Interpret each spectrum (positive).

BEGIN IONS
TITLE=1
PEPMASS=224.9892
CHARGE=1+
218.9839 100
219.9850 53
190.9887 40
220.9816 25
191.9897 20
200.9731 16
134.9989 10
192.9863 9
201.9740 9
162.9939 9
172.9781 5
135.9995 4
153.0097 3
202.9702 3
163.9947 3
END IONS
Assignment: Likely iron adduct ion: FeC8H11NOS+. Estimated probability 0.83. Elutes at 0.2 min.

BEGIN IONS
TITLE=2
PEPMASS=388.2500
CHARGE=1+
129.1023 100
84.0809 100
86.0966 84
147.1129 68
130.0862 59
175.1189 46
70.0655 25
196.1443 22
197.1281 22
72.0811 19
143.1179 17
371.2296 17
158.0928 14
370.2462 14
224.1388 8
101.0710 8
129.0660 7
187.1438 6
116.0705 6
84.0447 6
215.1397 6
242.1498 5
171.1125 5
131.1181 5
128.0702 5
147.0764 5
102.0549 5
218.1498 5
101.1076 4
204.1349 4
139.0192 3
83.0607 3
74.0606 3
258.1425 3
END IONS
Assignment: Small ions: 158.0928 C6H12N3O2+, 147.1129 C6H15N2O2+, 143.1179 C7H15N2O+, 131.1181 C6H15N2O+, 130.0862 C6H12NO2+, 129.1023 C6H13N2O+, 129.0660 C5H9N2O2+, 116.0705 C5H10NO2+, 101.0710 C4H9N2O+, 86.0966 C5H12N+, 84.0809 C5H10N+, 84.0447 C4H6NO+, 72.0811 C4H10N+, 70.0655 C4H8N+. Elutes at 0.3 min.

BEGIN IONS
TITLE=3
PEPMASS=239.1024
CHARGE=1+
136.0758 100 C8H10NO+
123.0918 85 C7H11N2+
182.0814 65 C9H12NO3+ (C2H3NO lost)
165.0548 52 C9H9O3+ (C2H6N2O lost)
193.0972 36 C10H13N2O2+ (CH2O2 lost)
179.1543 27
224.0910 19
70.0655 18 C4H8N+
84.0810 17 C5H10N+
195.1131 15 C10H15N2O2+ (CO2 lost)
129.1023 13
101.0599 12 C5H9O2+
108.0558 12
167.1184 11 C9H15N2O+ (C2O3 lost)
140.0339 10 C6H6NO3+ (C5H9NO lost)
110.0712 9
154.0611 8
140.0682 8
123.0440 7 C7H7O2+
179.0560 7
139.0864 7 C7H11N2O+
221.1754 6
147.0440 6 C9H7O2+ (C2H8N2O2 lost)
194.1275 5
72.0810 4
55.0546 4
135.0914 4
119.0491 4
86.0964 3
193.1331 3
57.0703 3
180.1572 3
221.0921 3
END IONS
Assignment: [M+H]+ of C11H14N2O4; probably Gly-Tyr, NCC(=O)NC(Cc1ccc(O)cc1)C(=O)O or a near isomer. Likely class: Carboxylic acids and derivatives. Estimated probability 0.76. Elutes at 0.4 min.
Ranked candidates for C11H14N2O4 [M+H]+: Gly-Tyr, NCC(=O)NC(Cc1ccc(O)cc1)C(=O)O (76%) | none of these (24%)

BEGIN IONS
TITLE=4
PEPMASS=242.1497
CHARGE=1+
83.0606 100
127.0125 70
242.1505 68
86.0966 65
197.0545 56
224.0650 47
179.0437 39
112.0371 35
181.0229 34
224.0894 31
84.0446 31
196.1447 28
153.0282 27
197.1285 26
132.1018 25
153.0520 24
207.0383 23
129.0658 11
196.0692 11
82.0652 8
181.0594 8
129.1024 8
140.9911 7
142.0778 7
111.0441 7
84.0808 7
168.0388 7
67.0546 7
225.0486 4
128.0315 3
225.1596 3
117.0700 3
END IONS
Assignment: Ion formula C11H20N3O3+; adduct and structure open. This ion alone may not settle the call. Elutes at 0.6 min.

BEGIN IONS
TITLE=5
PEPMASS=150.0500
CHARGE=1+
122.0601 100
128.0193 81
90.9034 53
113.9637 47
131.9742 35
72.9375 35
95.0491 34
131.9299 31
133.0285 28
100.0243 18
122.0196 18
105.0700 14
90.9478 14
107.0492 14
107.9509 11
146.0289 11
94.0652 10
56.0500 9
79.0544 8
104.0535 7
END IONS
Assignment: Precursor loses C2H4 to 122.0196. Small ions: 105.0700 C8H9+, 79.0544 C6H7+. Elutes at 0.7 min.

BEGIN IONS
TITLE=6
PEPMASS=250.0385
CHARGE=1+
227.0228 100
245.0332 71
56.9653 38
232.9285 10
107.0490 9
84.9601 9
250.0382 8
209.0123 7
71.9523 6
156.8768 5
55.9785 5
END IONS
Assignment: Likely calcium adduct ion: CaC7H15N2O3Cl+. Estimated probability 0.58. Elutes at 1.5 min.

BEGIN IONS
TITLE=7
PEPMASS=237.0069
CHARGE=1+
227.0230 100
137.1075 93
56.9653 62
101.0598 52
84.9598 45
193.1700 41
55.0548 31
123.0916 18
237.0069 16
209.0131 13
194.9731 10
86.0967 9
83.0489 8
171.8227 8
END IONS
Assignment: Precursor loses CO to 209.0131. Small ions: 101.0598 C5H9O2+, 55.0548 C4H7+. Elutes at 1.5 min.

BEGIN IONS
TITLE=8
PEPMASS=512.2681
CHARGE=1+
512.2701 100 C21H39N5NaO8+ (precursor)
468.2433 28 C19H35N5NaO7+ (C2H4O lost)
112.1123 15 C7H14N+
86.0967 13 C5H12N+
373.8764 7
330.7354 7
68.0556 6
END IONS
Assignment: C21H39N5NaO8+; most likely C21H39N5O8 as [M+Na]+. No structure assigned. This ion alone may not settle the call. Estimated probability 0.78. Elutes at 2.2 min.

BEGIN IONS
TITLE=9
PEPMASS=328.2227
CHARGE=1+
70.0655 100 C4H8N+
215.1393 69 C10H19N2O3+
89.0598 67
229.1548 44 C11H21N2O3+ (C5H9NO lost)
86.0965 28 C5H12N+
72.0810 26 C4H10N+
133.0860 24
328.2224 15 C16H30N3O4+ (precursor)
183.1496 12 C10H19N2O+
116.0705 11 C5H10NO2+
197.1284 4 C10H17N2O2+
134.0897 4
169.1340 4 C9H17N2O+
120.0808 4 C8H10N+
219.9585 4
90.0630 3
END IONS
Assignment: Tentatively Ile-Pro-Val, CCC(C)C(N)C(=O)N1CCCC1C(=O)NC(C(=O)O)C(C)C or a related isomer (C16H29N3O4, [M+H]+). Estimated probability 0.52. Elutes at 2.2 min.
Ranked candidates for C16H29N3O4 [M+H]+: Diprotin B, CC(C)CC(NC(=O)C1CCCN1C(=O)C(N)C(C)C)C(=O)O (18%) | CCC(C)C(NC(=O)C1CCCN1C(=O)C(N)C(C)C)C(=O)O (12%) | Ile-Pro-Val, CCC(C)C(N)C(=O)N1CCCC1C(=O)NC(C(=O)O)C(C)C (11%) | Leu-Pro-Val, CC(C)CC(N)C(=O)N1CCCC1C(=O)NC(C(=O)O)C(C)C (4%) | none of these (55%)

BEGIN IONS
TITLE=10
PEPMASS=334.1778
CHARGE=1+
70.0655 100 C4H8N+
263.1387 56 C14H19N2O3+ (C3H5NO lost)
86.0965 55 C5H12N+
141.1021 42 C7H13N2O+
157.1333 11 C8H17N2O+
84.0808 9 C5H10N+
72.0811 9 C4H10N+
169.0973 9 C8H13N2O2+
120.0809 8 C8H10N+
92.1244 7
85.9095 7
149.8273 7
110.0713 7 C5H8N3+
END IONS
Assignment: [M+H]+ of C17H23N3O4; probably Ala-Pro-Phe, CC(N)C(=O)N1CCCC1C(=O)NC(Cc1ccccc1)C(=O)O or a near isomer. Likely class: Polypeptides. Estimated probability 0.74. Elutes at 2.2 min.
Ranked candidates for C17H23N3O4 [M+H]+: Ala-Pro-Phe, CC(N)C(=O)N1CCCC1C(=O)NC(Cc1ccccc1)C(=O)O (74%) | none of these (26%)

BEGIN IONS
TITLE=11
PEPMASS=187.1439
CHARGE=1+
88.0217 100
72.0811 46 C4H10N+
70.0655 36 C4H8N+
83.0858 29 C6H11+
84.0810 25 C5H10N+
86.0966 16 C5H12N+
138.0918 12 C8H12NO+ (CH7NO lost)
146.0598 10
159.0799 6
112.9075 6
55.0547 6 C4H7+
57.9937 5
END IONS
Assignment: Best ion formula, uncertain: C9H19N2O2+. Possibly formed in the source. Estimated probability 0.74. Elutes at 2.3 min.

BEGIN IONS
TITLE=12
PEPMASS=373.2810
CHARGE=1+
86.0965 100 C5H12N+
72.0811 68 C4H10N+
129.1023 62 C6H13N2O+
84.0812 33 C5H10N+
70.0658 31 C4H8N+
120.0813 13 C8H10N+
147.1133 11 C6H15N2O2+
117.8871 8
341.8276 8
260.1950 8
369.3362 8
133.9104 7
130.0870 7 C6H12NO2+
130.9527 7
148.0768 6
END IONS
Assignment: Tentatively Lys-Ile-Leu, CCC(C)C(NC(=O)C(N)CCCCN)C(=O)NC(CC(C)C)C(=O)O or a related isomer (C18H36N4O4, [M+H]+). Likely class: Polypeptides. Estimated probability 0.52. Elutes at 2.3 min.

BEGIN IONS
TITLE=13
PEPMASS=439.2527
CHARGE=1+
439.2518 100 C19H36N4NaO6+ (precursor)
326.1684 59 C13H25N3NaO5+
70.0654 24 C4H8N+
86.0966 22 C5H12N+
120.0806 17 C8H10N+
213.0845 11 C7H14N2NaO4+
227.1013 9 C8H16N2NaO4+
84.0809 8 C5H10N+
326.1146 6
246.9961 5
242.8634 4
131.1392 4
END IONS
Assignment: C19H36N4NaO6+; most likely C19H36N4O6 as [M+Na]+. No structure assigned. Estimated probability 0.82. Elutes at 2.7 min.

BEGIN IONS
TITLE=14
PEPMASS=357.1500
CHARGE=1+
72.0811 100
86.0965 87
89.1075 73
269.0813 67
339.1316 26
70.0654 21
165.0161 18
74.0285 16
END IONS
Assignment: Small ions: 89.1075 C4H13N2+, 86.0965 C5H12N+, 72.0811 C4H10N+, 70.0654 C4H8N+. Elutes at 2.9 min.

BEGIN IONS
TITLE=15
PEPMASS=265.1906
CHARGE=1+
265.1908 100 C15H25N2O2+ (precursor)
165.1386 49 C10H17N2+
101.0597 40 C5H9O2+
55.0547 24 C4H7+
109.0763 10 C6H9N2+
83.0496 8 C5H7O+
209.1302 3
182.0498 3
141.0713 3
91.9117 2
159.1169 2 C12H15+
236.9952 2
247.2192 2
94.0006 2
203.9179 2
109.1008 2 C8H13+
133.0648 2 C9H9O+
247.2485 2
86.0962 2 C5H12N+
END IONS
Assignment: Best ion formula, uncertain: C15H25N2O2+. Estimated probability 0.63. Elutes at 3.0 min.

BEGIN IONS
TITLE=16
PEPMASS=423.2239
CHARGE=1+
120.0808 100 C8H10N+
86.0966 14 C5H12N+
310.1748 8
279.1722 6
121.0844 3
292.1302 3
END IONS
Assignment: C20H31N4O6+; most likely C20H30N4O6 as [M+H]+. No structure assigned. Likely class: Polypeptides. This scan alone may not settle the call. Estimated probability 0.84. Elutes at 3.0 min.

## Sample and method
Organism or sample type: Rattus norvegicus
Instrument: Q Exactive
Preparation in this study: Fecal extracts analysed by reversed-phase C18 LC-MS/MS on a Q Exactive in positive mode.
Setting: normal light-dark cycle
Material: feces
Treatment: control diet
Dataset: ONR Primary - Rat - fecal
MassIVE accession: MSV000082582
